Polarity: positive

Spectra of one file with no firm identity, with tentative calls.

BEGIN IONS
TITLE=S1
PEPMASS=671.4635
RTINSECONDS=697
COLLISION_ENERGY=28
81.070 3 C6H9+
95.086 3 C7H11+
109.101 3 C8H13+
135.117 3 C10H15+
147.117 3 C11H15+
149.132 3 C11H17+
215.179 3 C16H23+
309.257 7 C23H33+
337.250 4 C19H38KO2+
355.262 17 C24H35O2+
356.265 4
357.278 34 C24H37O2+
373.273 9 C24H37O3+
671.462 100 C39H68KO6+ precursor
END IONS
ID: Best ion formula, uncertain: C39H68KO6+.

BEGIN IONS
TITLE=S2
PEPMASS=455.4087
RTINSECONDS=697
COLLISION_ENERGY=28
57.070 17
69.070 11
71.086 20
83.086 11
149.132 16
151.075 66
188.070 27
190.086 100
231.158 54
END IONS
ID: Low-mass fragments fit 149.132 C11H17+, 83.086 C6H11+, 71.086 C5H11+, 69.070 C5H9+, 57.070 C4H9+.

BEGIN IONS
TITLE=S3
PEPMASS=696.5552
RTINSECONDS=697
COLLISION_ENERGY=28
81.070 6 C6H9+
95.086 5 C7H11+
135.117 6 C10H15+
147.117 7 C11H15+
149.133 5 C11H17+
215.179 6 C16H23+
305.247 5 C20H33O2+
311.273 6 C23H35+
339.267 14 C24H35O+
357.278 100 C24H37O2+
358.281 24
375.288 9 C24H39O3+
414.299 39 C26H40NO3+
415.302 12
END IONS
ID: C44H74NO5+; most likely C44H75NO6 as [M+H-H2O]+. No structure assigned. This scan alone may not settle the call.
Chance of each structure for C44H75NO6 [M+H-H2O]+: CCCCCCCCC=CCCCCCCCC(=O)OC1CCC2(C)C(CCC3C2CC(O)C2(C)C(C(C)CCC(=O)NCC(=O)O)CCC32)C1 (in silico) 12%; something else 88%
